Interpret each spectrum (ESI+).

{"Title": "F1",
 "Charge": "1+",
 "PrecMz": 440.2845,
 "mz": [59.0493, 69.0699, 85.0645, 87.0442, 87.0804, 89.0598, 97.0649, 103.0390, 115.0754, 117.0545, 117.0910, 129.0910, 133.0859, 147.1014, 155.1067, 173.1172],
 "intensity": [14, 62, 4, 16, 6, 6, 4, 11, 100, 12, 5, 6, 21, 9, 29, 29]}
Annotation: Ion formula probably C20H42NO9+. Retention time: 17.3 min.
Peak assignments: 59.0493 = C3H7O+ | 69.0699 = C5H9+ | 87.0442 = C4H7O2+ | 87.0804 = C5H11O+ | 89.0598 = C4H9O2+ | 103.0390 = C4H7O3+ | 115.0754 = C6H11O2+ | 117.0545 = C5H9O3+ | 117.0910 = C6H13O2+ | 129.0910 = C7H13O2+ | 133.0859 = C6H13O3+ | 147.1014 = C7H15O3+ | 155.1067 = C9H15O2+ | 173.1172 = C9H17O3+

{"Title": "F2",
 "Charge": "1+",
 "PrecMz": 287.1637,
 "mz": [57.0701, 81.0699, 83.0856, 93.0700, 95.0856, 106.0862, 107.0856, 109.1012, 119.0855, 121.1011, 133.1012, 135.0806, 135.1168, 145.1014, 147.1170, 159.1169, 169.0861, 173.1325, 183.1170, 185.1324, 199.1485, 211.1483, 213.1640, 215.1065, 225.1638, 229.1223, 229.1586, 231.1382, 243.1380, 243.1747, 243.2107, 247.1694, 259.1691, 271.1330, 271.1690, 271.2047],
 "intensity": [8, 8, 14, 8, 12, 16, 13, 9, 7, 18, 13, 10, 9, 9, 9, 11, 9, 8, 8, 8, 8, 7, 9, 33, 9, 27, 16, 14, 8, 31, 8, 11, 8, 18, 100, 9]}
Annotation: Ion formula C18H23O3+; adduct and structure open. Retention time: 17.6 min.
Peak assignments: 57.0701 = C4H9+ | 81.0699 = C6H9+ | 83.0856 = C6H11+ | 93.0700 = C7H9+ (loss of C11H14O3) | 95.0856 = C7H11+ (loss of C11H12O3) | 107.0856 = C8H11+ (loss of C10H12O3) | 109.1012 = C8H13+ (loss of C10H10O3) | 119.0855 = C9H11+ (loss of C9H12O3) | 121.1011 = C9H13+ (loss of C9H10O3) | 133.1012 = C10H13+ (loss of C8H10O3) | 135.0806 = C9H11O+ (loss of C9H12O2) | 135.1168 = C10H15+ (loss of C8H8O3) | 145.1014 = C11H13+ (loss of C7H10O3) | 147.1170 = C11H15+ (loss of C7H8O3) | 159.1169 = C12H15+ (loss of C6H8O3) | 169.0861 = C9H13O3+ (loss of C9H10) | 173.1325 = C13H17+ (loss of C5H6O3) | 183.1170 = C14H15+ (loss of C4H8O3) | 185.1324 = C14H17+ (loss of C4H6O3) | 199.1485 = C15H19+ (loss of C3H4O3) | 211.1483 = C16H19+ (loss of C2H4O3) | 213.1640 = C16H21+ (loss of C2H2O3) | 215.1065 = C14H15O2+ (loss of C4H8O) | 225.1638 = C17H21+ (loss of CH2O3) | 229.1223 = C15H17O2+ (loss of C3H6O) | 229.1586 = C16H21O+ (loss of C2H2O2) | 231.1382 = C15H19O2+ (loss of C3H4O) | 243.1380 = C16H19O2+ (loss of C2H4O) | 243.1747 = C17H23O+ (loss of CO2) | 259.1691 = C17H23O2+ (loss of CO) | 271.1330 = C17H19O3+ (loss of CH4)

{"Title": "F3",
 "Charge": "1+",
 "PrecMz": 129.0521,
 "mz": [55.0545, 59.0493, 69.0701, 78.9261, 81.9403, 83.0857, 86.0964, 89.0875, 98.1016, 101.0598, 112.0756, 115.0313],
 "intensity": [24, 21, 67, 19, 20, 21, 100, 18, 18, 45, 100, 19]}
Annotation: Small ions: 59.0493 C3H7O+. Retention time: 15.8 min.

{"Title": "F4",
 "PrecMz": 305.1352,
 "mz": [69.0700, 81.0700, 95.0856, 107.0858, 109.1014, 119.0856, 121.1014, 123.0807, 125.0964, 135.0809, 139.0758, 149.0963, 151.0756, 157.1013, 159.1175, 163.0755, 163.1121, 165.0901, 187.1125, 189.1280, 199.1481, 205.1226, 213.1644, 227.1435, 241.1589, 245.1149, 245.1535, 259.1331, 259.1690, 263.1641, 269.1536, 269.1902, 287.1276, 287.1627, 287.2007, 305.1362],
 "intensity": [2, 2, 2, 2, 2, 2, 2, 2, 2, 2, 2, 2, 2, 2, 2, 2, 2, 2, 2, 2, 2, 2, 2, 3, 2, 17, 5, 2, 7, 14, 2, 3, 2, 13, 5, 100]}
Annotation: Ion C15H22NaO5+, likely [M+Na]+ of C15H22O5; structure open. Retention time: 16.2 min.

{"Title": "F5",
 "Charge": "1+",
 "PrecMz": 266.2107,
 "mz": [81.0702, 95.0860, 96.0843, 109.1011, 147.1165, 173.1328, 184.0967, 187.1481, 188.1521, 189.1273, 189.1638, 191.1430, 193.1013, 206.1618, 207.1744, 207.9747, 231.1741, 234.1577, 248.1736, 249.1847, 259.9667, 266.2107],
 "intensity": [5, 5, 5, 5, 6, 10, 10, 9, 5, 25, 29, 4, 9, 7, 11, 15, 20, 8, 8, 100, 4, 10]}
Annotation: Ion C16H28NO2+, likely [M+NH4]+ of C16H24O2; structure open. Retention time: 17.6 min.
Peak assignments: 81.0702 = C6H9+ (loss of C10H19NO2) | 95.0860 = C7H11+ (loss of C9H17NO2) | 109.1011 = C8H13+ (loss of C8H15NO2) | 147.1165 = C11H15+ (loss of C5H13NO2) | 173.1328 = C13H17+ (loss of C3H11NO2) | 187.1481 = C14H19+ (loss of C2H9NO2) | 189.1273 = C13H17O+ (loss of C3H11NO) | 189.1638 = C14H21+ (loss of C2H7NO2) | 191.1430 = C13H19O+ (loss of C3H9NO) | 207.1744 = C14H23O+ (loss of C2H5NO) | 231.1741 = C16H23O+ (loss of H2O + NH3) | 249.1847 = C16H25O2+ (loss of NH3) | 266.2107 = C16H28NO2+ precursor

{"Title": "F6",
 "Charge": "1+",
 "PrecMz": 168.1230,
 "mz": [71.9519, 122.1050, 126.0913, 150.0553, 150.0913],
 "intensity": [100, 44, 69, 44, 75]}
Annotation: Ion formula probably C6H18NO4+. Another ion of the same compound would help confirm this. Retention time: 16.8 min.

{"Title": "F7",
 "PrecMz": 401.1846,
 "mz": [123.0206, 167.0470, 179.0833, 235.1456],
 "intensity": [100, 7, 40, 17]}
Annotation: Probably not a sample metabolite as such: calcium adduct ion, CaC18H33O7+. Retention time: 17.8 min.

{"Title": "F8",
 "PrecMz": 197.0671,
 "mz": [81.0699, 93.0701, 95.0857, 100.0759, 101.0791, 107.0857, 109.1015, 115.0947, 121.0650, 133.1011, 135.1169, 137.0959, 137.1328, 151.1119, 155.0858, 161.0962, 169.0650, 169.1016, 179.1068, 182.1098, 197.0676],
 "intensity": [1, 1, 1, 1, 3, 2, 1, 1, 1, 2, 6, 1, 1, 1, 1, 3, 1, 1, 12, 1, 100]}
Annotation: Small ions: 100.0759 C5H10NO+, 93.0701 C7H9+, 81.0699 C6H9+. Retention time: 16.4 min.

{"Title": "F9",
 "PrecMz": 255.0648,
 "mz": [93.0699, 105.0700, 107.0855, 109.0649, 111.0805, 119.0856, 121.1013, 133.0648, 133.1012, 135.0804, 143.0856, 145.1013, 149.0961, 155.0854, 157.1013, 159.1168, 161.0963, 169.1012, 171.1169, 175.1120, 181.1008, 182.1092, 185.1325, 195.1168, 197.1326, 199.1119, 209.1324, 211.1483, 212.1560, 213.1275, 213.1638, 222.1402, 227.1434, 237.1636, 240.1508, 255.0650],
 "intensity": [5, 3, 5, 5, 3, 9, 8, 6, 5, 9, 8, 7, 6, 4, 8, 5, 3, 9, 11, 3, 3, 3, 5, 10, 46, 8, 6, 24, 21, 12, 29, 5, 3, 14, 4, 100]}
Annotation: Small ions: 143.0856 C11H11+, 119.0856 C9H11+, 109.0649 C7H9O+, 105.0700 C8H9+, 93.0699 C7H9+. Retention time: 17.8 min.

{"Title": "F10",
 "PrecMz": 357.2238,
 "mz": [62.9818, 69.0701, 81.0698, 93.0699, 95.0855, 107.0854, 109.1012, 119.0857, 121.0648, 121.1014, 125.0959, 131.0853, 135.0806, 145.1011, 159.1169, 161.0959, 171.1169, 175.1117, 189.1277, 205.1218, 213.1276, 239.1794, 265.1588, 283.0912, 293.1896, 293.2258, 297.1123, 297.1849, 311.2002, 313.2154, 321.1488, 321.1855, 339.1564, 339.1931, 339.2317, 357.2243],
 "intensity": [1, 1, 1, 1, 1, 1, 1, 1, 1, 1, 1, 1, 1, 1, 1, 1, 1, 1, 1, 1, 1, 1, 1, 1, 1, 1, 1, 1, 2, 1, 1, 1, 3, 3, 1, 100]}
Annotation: Small ions: 171.1169 C13H15+, 159.1169 C12H15+, 145.1011 C11H13+, 135.0806 C9H11O+, 131.0853 C10H11+, 121.1014 C9H13+, 119.0857 C9H11+, 109.1012 C8H13+, 107.0854 C8H11+, 95.0855 C7H11+, 93.0699 C7H9+, 81.0698 C6H9+, 69.0701 C5H9+. Retention time: 17.6 min.

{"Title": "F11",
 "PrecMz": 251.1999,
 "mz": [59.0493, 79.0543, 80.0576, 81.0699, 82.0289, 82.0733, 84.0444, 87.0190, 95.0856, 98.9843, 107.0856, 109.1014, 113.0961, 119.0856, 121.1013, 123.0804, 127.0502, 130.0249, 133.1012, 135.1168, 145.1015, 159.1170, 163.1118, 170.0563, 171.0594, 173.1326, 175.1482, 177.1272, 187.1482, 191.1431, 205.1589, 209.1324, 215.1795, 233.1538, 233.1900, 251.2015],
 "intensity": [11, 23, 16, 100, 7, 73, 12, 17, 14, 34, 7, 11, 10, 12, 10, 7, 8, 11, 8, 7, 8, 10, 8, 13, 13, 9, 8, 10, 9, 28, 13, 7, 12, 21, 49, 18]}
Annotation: Ion C16H27O2+, likely [M+H]+ of C16H26O2; structure open. Retention time: 17.7 min.
Peak assignments: 59.0493 = C3H7O+ (loss of C13H20O) | 79.0543 = C6H7+ (loss of C10H20O2) | 81.0699 = C6H9+ (loss of C10H18O2) | 95.0856 = C7H11+ (loss of C9H16O2) | 107.0856 = C8H11+ (loss of C8H16O2) | 109.1014 = C8H13+ (loss of C8H14O2) | 113.0961 = C7H13O+ (loss of C9H14O) | 119.0856 = C9H11+ (loss of C7H16O2) | 121.1013 = C9H13+ (loss of C7H14O2) | 123.0804 = C8H11O+ (loss of C8H16O) | 133.1012 = C10H13+ (loss of C6H14O2) | 135.1168 = C10H15+ (loss of C6H12O2) | 163.1118 = C11H15O+ (loss of C5H12O) | 173.1326 = C13H17+ (loss of C3H10O2) | 175.1482 = C13H19+ (loss of C3H8O2) | 177.1272 = C12H17O+ (loss of C4H10O) | 187.1482 = C14H19+ (loss of C2H8O2) | 191.1431 = C13H19O+ (loss of C3H8O) | 205.1589 = C14H21O+ (loss of C2H6O) | 215.1795 = C16H23+ (loss of 2 H2O) | 233.1900 = C16H25O+ (loss of H2O) | 251.2015 = C16H27O2+ precursor

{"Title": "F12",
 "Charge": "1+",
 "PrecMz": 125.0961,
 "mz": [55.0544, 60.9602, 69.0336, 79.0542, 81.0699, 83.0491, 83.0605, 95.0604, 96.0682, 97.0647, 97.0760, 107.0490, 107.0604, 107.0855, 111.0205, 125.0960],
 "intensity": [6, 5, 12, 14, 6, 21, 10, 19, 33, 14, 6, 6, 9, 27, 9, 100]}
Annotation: Ion formula C8H13O+; adduct and structure open. Retention time: 16.3 min.
Peak assignments: 55.0544 = C4H7+ (loss of C4H6O) | 69.0336 = C4H5O+ (loss of C4H8) | 79.0542 = C6H7+ (loss of C2H6O) | 81.0699 = C6H9+ (loss of C2H4O) | 83.0491 = C5H7O+ (loss of C3H6) | 97.0647 = C6H9O+ (loss of C2H4) | 107.0855 = C8H11+ (loss of H2O) | 125.0960 = C8H13O+ precursor

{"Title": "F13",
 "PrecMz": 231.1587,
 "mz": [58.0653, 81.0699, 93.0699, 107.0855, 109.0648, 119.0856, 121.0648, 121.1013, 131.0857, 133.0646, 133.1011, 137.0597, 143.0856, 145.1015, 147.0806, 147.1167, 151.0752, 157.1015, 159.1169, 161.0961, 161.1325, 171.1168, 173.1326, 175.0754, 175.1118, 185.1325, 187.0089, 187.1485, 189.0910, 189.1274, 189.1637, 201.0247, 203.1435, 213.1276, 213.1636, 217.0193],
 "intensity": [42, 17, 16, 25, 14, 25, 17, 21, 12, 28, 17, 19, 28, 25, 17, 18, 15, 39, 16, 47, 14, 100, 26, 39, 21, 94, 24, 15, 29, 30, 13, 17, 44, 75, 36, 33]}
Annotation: Ion formula probably C12H23O4+. Another ion of the same compound would help confirm this. Retention time: 18.0 min.

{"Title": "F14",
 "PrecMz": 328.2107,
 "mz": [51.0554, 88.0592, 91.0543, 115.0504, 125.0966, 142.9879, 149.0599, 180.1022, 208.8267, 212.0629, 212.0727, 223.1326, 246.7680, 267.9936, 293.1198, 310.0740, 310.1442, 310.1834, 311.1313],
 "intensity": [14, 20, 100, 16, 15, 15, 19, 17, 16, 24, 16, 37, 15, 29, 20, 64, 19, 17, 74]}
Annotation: Small ions: 125.0966 C8H13O+, 115.0504 C4H7N2O2+, 91.0543 C7H7+. Often a marker: 91.0543 (benzyl or tropylium); isomers are possible. Retention time: 16.2 min.

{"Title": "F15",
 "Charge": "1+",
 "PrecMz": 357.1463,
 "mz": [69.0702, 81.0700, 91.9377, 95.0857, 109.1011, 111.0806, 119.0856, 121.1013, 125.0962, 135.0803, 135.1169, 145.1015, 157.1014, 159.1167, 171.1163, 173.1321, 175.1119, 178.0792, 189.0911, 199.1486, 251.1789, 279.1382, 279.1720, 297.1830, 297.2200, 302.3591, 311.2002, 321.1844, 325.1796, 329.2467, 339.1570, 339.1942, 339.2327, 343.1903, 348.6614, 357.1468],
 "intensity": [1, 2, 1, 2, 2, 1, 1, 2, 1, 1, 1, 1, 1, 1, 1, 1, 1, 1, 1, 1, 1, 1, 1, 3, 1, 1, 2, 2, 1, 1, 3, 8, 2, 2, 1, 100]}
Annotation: Small ions: 173.1321 C13H17+, 171.1163 C13H15+, 159.1167 C12H15+, 157.1014 C12H13+, 145.1015 C11H13+, 135.1169 C10H15+, 125.0962 C8H13O+, 121.1013 C9H13+, 119.0856 C9H11+, 111.0806 C7H11O+, 109.1011 C8H13+, 95.0857 C7H11+, 81.0700 C6H9+, 69.0702 C5H9+. Retention time: 18.0 min.

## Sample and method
MS platform: Q Exactive HF
Sample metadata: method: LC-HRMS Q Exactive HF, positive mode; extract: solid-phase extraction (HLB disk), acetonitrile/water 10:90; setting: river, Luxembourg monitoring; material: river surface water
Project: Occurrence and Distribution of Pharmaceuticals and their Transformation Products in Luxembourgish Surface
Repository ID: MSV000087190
